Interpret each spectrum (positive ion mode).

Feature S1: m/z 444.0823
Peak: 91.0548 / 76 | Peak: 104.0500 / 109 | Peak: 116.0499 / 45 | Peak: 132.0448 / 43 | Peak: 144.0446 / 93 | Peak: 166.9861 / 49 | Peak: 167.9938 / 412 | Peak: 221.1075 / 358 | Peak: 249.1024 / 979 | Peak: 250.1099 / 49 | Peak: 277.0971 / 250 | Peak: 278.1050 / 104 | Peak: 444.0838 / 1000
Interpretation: Ranked ion formulas (unconfirmed): C24H18N3O2S2+, score 0.18. Low-mass fragments fit 104.0500 C7H6N+, 91.0548 C7H7+. It comes off at 2.8 min.

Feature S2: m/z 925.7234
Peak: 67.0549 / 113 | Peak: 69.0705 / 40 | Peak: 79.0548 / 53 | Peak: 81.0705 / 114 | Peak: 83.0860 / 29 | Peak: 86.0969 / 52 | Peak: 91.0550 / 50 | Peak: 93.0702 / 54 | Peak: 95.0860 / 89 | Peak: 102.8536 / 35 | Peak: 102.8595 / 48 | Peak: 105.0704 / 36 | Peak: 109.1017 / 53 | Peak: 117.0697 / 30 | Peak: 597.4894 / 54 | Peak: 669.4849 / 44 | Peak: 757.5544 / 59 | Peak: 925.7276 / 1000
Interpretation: Low-mass fragments fit 117.0697 C9H9+, 109.1017 C8H13+, 105.0704 C8H9+, 95.0860 C7H11+, 93.0702 C7H9+, 91.0550 C7H7+, 86.0969 C5H12N+, 83.0860 C6H11+, 81.0705 C6H9+, 79.0548 C6H7+, 69.0705 C5H9+, 67.0549 C5H7+. Commonly read as 91.0550 (benzyl or tropylium), 86.0969 (leucine or isoleucine immonium), though other structures fit. It comes off at 5.3 min.

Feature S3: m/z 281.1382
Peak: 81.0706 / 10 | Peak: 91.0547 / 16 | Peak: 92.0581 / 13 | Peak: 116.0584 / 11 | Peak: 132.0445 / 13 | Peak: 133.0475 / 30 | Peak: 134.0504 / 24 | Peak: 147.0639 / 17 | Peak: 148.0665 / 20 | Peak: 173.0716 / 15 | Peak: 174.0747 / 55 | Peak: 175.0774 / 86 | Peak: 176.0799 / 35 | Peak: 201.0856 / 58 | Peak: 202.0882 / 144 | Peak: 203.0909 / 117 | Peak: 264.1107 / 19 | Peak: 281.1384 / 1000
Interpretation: Tentative composition C15H21O5+. A better scan would help confirm this. It comes off at 2.6 min.

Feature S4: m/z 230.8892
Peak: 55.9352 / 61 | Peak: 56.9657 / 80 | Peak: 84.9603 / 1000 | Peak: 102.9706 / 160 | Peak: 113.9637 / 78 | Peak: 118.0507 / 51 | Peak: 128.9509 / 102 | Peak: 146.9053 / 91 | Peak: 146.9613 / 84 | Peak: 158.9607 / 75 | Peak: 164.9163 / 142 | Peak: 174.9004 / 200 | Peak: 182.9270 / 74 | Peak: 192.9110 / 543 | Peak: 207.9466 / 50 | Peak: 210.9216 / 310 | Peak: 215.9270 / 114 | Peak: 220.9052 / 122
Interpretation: Likely inorganic or metal-containing ion. Estimated probability 0.80. It comes off at 6.2 min.

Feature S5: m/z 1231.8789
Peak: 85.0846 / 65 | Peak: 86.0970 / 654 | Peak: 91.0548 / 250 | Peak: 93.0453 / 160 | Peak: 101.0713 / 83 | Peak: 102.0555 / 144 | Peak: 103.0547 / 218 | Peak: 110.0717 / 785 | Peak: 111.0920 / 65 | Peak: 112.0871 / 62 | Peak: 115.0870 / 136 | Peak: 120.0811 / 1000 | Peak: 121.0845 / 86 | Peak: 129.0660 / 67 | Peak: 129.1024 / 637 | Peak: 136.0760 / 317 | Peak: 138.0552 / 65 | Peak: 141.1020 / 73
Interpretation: Low-mass fragments fit 129.0660 C5H9N2O2+, 120.0811 C8H10N+, 115.0870 C5H11N2O+, 112.0871 C5H10N3+, 111.0920 C6H11N2+, 110.0717 C5H8N3+, 103.0547 C8H7+, 102.0555 C4H8NO2+, 101.0713 C4H9N2O+, 93.0453 C5H5N2+, 91.0548 C7H7+, 86.0970 C5H12N+. Commonly read as 120.0811 (phenylalanine immonium), 110.0717 (histidine immonium), 91.0548 (benzyl or tropylium), though other structures fit. It comes off at 6.0 min.

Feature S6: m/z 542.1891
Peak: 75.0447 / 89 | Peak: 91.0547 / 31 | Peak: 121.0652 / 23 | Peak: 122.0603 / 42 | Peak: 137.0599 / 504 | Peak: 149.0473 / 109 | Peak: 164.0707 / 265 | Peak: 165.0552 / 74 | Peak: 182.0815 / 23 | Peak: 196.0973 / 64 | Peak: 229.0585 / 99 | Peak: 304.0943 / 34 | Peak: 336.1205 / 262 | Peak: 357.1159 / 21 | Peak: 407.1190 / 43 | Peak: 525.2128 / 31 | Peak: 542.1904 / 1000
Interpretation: Ranked ion formulas (unconfirmed): C23H33N3O10P+, score 0.10. Low-mass fragments fit 91.0547 C7H7+, 75.0447 C3H7O2+. It comes off at 2.6 min.

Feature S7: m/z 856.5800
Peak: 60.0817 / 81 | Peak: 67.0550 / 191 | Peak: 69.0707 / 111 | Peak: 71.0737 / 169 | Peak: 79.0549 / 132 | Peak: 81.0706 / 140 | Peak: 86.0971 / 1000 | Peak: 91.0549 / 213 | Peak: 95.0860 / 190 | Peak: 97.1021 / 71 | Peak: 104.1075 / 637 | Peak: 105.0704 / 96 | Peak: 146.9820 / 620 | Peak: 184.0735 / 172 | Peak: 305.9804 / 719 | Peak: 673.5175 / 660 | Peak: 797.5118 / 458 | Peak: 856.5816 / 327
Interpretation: Likely formula C48H84NO8P ([M+Na]+, ion C48H84NNaO8P+). Estimated probability 0.76. It comes off at 4.9 min.
Annotated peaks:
60.0817: C3H10N+
67.0550: C5H7+
69.0707: C5H9+
79.0549: C6H7+
81.0706: C6H9+
86.0971: C5H12N+
91.0549: C7H7+
95.0860: C7H11+
97.1021: C7H13+
104.1075: C5H14NO+
105.0704: C8H9+
146.9820: C2H5NaO4P+
797.5118: C45H75NaO8P+ (loss of C3H9N)
856.5816: C48H84NNaO8P+ precursor

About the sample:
Source: Mus musculus
Mass spectrometer: Q Exactive Plus
Sample: treatment: uninfected control; health: healthy; material: lung tissue; method: C8 reverse phase, positive polarity, ddMS2, Q Exactive Plus; extract: methanol-water then dichloromethane-methanol; latitude and longitude as deposited: 35.19 N, 97.44 W
Study: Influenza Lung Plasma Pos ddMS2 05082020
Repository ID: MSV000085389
